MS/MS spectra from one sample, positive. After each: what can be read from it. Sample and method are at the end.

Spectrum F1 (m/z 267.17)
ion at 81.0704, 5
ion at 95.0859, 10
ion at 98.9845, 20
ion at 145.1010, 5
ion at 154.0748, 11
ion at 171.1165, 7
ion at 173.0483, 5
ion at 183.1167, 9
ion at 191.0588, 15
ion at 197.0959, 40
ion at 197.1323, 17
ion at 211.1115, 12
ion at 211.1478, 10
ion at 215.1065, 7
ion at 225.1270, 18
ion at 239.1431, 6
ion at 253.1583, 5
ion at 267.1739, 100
Low-mass fragments fit 171.1165 C13H15+, 145.1010 C11H13+. RT 45.1 min.

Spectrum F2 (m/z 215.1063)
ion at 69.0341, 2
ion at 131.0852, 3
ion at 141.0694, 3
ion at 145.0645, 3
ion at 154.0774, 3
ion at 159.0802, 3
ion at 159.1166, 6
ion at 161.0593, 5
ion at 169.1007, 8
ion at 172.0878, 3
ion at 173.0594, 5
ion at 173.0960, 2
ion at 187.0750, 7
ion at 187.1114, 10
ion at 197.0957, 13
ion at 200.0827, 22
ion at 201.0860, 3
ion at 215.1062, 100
Low-mass fragments fit 169.1007 C13H13+, 159.1166 C12H15+, 141.0694 C11H9+, 131.0852 C10H11+. RT 45.3 min.

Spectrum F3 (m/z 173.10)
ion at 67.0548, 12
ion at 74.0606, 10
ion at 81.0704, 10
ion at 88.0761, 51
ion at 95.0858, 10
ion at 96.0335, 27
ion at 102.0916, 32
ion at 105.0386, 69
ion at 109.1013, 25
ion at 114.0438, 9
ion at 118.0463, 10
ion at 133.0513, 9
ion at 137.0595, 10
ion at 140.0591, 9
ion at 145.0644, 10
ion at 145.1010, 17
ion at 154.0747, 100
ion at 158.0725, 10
Low-mass fragments fit 109.1013 C8H13+, 95.0858 C7H11+. RT 45.1 min.

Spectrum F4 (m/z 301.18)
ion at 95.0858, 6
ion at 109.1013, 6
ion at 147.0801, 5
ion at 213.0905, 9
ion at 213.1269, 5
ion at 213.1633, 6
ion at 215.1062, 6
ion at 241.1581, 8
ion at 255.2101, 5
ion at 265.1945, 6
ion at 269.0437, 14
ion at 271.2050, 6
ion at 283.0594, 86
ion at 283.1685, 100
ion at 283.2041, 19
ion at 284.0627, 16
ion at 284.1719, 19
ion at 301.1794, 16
Low-mass fragments fit 109.1013 C8H13+, 95.0858 C7H11+. RT 45.2 min.

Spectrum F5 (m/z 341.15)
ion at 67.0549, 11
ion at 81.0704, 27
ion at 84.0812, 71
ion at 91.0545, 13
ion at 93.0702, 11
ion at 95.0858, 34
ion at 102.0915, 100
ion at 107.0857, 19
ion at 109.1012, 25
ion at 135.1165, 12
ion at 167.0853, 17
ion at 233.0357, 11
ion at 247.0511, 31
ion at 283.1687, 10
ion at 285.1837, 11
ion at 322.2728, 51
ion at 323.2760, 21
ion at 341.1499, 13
Low-mass fragments fit 135.1165 C10H15+, 109.1012 C8H13+, 107.0857 C8H11+, 102.0915 C5H12NO+, 95.0858 C7H11+, 93.0702 C7H9+, 91.0545 C7H7+. RT 45.2 min.

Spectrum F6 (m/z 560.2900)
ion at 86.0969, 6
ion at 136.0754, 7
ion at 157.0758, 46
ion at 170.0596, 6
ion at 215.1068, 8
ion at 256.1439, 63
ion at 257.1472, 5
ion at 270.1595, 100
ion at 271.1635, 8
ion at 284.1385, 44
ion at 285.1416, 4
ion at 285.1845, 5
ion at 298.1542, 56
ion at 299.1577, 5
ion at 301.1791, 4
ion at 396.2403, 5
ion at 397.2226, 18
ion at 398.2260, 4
Low-mass fragments fit 157.0758 C10H9N2+, 136.0754 C8H10NO+. RT 45.3 min.

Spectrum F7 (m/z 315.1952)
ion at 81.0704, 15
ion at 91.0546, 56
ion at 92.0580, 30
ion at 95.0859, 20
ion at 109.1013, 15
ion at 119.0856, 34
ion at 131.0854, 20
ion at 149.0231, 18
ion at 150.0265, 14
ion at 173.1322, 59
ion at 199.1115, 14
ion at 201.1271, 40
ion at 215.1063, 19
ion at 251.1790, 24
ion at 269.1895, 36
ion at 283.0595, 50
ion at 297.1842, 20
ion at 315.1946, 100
Low-mass fragments fit 173.1322 C13H17+, 131.0854 C10H11+, 119.0856 C9H11+, 109.1013 C8H13+, 95.0859 C7H11+. RT 45.0 min.

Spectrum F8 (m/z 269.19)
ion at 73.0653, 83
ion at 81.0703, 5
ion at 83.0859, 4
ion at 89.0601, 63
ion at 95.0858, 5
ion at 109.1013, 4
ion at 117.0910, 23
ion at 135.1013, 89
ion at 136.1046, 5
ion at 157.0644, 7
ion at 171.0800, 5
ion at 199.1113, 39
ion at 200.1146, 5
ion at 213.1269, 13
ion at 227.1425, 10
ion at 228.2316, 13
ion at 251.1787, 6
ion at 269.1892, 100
The ion at 135.1013 would be the monomer if this is a proton-bound dimer. Low-mass fragments fit 135.1013 C6H15O3+, 95.0858 C7H11+. RT 45.1 min.

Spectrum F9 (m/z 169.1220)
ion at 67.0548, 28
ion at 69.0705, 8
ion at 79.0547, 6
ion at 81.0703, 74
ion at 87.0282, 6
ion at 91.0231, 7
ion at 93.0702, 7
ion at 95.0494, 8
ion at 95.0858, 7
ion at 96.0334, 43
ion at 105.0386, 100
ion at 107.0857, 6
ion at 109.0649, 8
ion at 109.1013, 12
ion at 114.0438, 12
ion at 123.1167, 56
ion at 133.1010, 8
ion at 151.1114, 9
Low-mass fragments fit 151.1114 C10H15O+, 123.1167 C9H15+, 109.1013 C8H13+, 109.0649 C7H9O+, 107.0857 C8H11+, 95.0858 C7H11+, 95.0494 C6H7O+, 93.0702 C7H9+. RT 45.1 min.

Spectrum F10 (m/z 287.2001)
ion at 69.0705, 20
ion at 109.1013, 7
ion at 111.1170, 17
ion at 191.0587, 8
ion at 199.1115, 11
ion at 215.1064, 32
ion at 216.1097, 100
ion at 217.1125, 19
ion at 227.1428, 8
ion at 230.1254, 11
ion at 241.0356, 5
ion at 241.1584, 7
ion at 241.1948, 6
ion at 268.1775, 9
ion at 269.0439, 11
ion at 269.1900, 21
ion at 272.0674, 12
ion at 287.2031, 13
Low-mass fragments fit 111.1170 C8H15+, 109.1013 C8H13+. RT 45.0 min.

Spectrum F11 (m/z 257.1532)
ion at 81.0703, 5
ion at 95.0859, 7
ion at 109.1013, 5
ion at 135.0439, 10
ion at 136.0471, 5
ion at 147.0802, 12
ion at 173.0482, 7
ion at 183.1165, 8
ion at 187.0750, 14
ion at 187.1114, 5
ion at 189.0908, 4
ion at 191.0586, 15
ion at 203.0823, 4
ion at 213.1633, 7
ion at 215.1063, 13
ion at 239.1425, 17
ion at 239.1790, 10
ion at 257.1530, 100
Low-mass fragments fit 109.1013 C8H13+, 95.0859 C7H11+. RT 45.2 min.

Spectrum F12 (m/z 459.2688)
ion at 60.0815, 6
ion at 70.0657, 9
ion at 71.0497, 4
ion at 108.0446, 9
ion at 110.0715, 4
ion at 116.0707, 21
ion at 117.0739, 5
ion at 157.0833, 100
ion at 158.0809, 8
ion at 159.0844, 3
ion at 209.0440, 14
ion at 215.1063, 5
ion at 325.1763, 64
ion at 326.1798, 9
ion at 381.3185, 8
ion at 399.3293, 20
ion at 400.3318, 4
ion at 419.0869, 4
Low-mass fragments fit 158.0809 C7H12NO3+, 116.0707 C5H10NO2+, 108.0446 C6H6NO+. RT 45.1 min.

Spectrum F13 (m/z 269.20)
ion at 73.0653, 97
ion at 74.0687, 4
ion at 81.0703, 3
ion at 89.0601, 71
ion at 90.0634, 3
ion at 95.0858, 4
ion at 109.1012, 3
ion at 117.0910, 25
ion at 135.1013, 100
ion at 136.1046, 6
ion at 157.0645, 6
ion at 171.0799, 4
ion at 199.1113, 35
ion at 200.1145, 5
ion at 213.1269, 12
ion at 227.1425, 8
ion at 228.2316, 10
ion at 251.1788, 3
The ion at 135.1013 would be the monomer if this is a proton-bound dimer. RT 45.2 min.

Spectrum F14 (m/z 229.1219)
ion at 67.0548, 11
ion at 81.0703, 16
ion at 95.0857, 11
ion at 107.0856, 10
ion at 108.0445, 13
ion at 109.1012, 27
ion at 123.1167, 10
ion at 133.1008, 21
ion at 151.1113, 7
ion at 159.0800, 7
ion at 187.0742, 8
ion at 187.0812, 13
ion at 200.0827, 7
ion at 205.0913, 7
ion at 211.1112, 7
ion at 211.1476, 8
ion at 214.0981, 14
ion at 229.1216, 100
Low-mass fragments fit 151.1113 C10H15O+, 133.1008 C10H13+, 123.1167 C9H15+, 109.1012 C8H13+, 107.0856 C8H11+, 95.0857 C7H11+. RT 45.0 min.

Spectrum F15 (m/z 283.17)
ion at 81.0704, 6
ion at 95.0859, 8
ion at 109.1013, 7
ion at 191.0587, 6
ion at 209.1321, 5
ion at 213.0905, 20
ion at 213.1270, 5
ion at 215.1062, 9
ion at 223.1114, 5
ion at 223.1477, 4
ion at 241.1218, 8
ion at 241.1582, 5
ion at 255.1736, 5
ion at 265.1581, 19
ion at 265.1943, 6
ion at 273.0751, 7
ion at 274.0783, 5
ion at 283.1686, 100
Low-mass fragments fit 109.1013 C8H13+, 95.0859 C7H11+. RT 45.3 min.

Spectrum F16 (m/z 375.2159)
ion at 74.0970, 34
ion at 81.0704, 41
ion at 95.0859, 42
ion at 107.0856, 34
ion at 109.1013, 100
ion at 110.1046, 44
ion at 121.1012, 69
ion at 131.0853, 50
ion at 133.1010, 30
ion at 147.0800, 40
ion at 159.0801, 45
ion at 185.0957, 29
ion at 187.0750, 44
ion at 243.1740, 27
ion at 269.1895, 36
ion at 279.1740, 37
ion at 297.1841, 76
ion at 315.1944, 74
Low-mass fragments fit 147.0800 C10H11O+, 133.1010 C10H13+, 131.0853 C10H11+, 121.1012 C9H13+, 109.1013 C8H13+, 107.0856 C8H11+, 95.0859 C7H11+. RT 45.2 min.

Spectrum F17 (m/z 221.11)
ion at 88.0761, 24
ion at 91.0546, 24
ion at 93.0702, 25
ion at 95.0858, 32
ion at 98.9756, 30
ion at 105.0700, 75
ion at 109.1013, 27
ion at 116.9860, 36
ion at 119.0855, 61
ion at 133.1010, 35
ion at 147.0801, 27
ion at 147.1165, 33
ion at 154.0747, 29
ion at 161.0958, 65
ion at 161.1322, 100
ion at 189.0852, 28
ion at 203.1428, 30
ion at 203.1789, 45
Low-mass fragments fit 161.1322 C12H17+, 147.1165 C11H15+, 133.1010 C10H13+, 119.0855 C9H11+, 109.1013 C8H13+, 105.0700 C8H9+, 95.0858 C7H11+, 93.0702 C7H9+. RT 45.0 min.

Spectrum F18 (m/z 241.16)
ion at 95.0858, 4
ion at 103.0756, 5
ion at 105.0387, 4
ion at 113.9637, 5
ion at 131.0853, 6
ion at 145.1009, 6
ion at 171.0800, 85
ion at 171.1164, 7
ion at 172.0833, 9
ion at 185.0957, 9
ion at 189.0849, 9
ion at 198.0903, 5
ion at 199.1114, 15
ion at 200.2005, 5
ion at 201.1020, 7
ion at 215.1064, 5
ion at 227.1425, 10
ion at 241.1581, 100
Low-mass fragments fit 171.1164 C13H15+, 145.1009 C11H13+, 131.0853 C10H11+. RT 45.1 min.

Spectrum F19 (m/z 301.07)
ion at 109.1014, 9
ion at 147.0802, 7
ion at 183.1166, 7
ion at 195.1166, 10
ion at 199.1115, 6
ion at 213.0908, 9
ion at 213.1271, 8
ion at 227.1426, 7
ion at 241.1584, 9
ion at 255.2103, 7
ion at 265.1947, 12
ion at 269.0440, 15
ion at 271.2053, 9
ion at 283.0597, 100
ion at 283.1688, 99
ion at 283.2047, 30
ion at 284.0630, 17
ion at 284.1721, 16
Unknown. RT 45.1 min.

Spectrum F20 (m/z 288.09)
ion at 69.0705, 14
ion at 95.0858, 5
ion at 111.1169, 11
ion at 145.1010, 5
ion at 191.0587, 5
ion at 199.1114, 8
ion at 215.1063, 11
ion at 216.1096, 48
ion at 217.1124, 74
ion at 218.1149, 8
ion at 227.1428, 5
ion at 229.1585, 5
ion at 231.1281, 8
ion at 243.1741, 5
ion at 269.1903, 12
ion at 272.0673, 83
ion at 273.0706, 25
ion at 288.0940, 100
Low-mass fragments fit 145.1010 C11H13+, 111.1169 C8H15+, 95.0858 C7H11+. RT 45.2 min.

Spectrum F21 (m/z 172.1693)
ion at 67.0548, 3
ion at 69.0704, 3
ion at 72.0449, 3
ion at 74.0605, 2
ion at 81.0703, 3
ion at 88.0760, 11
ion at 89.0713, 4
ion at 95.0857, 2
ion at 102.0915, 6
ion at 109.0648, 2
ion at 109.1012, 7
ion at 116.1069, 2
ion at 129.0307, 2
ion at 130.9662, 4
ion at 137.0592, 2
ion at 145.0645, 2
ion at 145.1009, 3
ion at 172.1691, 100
Low-mass fragments fit 116.1069 C6H14NO+, 102.0915 C5H12NO+, 88.0760 C4H10NO+. RT 45.2 min.

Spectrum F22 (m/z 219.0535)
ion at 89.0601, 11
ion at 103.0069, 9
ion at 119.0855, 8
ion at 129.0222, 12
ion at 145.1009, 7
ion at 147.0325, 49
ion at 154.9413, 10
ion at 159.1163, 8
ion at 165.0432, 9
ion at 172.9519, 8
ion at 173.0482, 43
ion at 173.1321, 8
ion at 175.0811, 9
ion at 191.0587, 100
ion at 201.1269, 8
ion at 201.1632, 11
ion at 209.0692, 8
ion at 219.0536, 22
Unknown. RT 45.1 min.

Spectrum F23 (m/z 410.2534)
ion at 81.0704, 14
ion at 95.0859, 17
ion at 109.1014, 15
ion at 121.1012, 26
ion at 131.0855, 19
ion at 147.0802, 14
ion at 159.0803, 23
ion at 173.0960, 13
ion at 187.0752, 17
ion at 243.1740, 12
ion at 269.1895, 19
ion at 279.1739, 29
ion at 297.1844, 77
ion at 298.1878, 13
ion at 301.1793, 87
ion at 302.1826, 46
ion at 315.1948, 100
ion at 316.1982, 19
Low-mass fragments fit 131.0855 C10H11+, 121.1012 C9H13+, 109.1014 C8H13+. RT 45.0 min.

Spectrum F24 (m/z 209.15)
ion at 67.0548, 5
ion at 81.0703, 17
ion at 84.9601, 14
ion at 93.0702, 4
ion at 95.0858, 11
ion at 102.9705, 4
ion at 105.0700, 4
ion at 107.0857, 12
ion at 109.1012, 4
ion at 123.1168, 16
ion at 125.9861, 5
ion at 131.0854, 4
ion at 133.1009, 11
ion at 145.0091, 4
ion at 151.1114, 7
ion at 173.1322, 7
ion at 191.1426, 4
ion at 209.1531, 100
Low-mass fragments fit 151.1114 C10H15O+. RT 45.2 min.

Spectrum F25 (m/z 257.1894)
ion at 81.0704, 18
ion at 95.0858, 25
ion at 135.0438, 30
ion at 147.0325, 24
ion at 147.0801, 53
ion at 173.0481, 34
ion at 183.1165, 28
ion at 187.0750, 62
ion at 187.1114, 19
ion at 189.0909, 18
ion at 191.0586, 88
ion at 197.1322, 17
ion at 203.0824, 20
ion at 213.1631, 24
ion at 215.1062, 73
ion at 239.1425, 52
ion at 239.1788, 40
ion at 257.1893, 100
Low-mass fragments fit 95.0858 C7H11+. RT 45.2 min.

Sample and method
Organism: Aspergillus wentii
Mass spectrometer: Q Exactive
Study: FAC-MS A terreus
